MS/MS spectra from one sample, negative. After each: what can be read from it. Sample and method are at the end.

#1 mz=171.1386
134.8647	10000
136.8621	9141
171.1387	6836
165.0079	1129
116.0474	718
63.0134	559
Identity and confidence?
Best ion formula, uncertain: C10H19O2-. This scan alone may not settle the call. Much of the strong signal is not assigned to this ion. The spectrum may be mixed. Retention time: 9.5 min. Energy setting: 30.

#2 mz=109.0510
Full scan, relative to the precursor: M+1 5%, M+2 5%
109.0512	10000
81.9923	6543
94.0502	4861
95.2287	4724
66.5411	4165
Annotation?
Best ion formula, uncertain: C3H9O4-. This scan alone may not settle the call. Much of the strong signal is not assigned to this ion. Retention time: 9.5 min. Energy setting: 30.

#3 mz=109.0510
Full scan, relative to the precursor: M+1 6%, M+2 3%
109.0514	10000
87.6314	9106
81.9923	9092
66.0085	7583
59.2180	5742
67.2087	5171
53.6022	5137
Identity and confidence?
Best ion formula, uncertain: C3H9O4-. This scan alone may not settle the call. Much of the strong signal is not assigned to this ion. Retention time: 9.6 min. Energy setting: 30.

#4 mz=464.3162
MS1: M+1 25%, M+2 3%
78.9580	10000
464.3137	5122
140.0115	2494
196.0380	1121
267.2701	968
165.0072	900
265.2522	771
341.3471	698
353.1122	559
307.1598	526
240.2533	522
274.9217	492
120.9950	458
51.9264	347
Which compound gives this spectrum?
Ion formula C23H47NO6P-; adduct and structure open. This scan alone may not settle the call. Retention time: 9.5 min. Energy setting: 30.

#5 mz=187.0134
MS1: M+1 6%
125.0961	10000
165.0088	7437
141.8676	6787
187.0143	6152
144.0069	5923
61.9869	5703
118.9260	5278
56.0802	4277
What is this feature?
Likely inorganic or metal-containing ion. This scan alone may not settle the call. Retention time: 9.5 min. Energy setting: 30.

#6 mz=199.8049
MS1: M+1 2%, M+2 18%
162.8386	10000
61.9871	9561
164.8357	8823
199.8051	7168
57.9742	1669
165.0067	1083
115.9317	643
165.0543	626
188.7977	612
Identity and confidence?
Likely inorganic or metal-containing ion. This scan alone may not settle the call. Retention time: 9.5 min. Energy setting: 30.

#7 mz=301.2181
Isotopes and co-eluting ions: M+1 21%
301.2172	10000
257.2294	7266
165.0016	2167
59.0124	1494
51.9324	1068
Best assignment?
A weak lead: FA 20:5, C20H30O2, [M-H]-. Retention time: 9.7 min. Energy setting: 30.
Peaks: m/z 301.2172 C20H29O2- (precursor); m/z 257.2294 C19H29- (CO2 lost)

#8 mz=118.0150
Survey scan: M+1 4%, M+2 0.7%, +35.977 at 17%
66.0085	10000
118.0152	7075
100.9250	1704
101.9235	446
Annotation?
Ion formula C3H4NO4-; adduct and structure open. This scan alone may not settle the call. Retention time: 9.6 min. Energy setting: 30.

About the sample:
Acquired on: Thermo Q Exactive Orbitrap
Run type: pooled QC
Method: negative mode, reversed phase
Run details: chromatography: Reversed phase; Acquity UPLC HSS T3 (150 x 2.1mm,1.8um); material: Cultured cells
Data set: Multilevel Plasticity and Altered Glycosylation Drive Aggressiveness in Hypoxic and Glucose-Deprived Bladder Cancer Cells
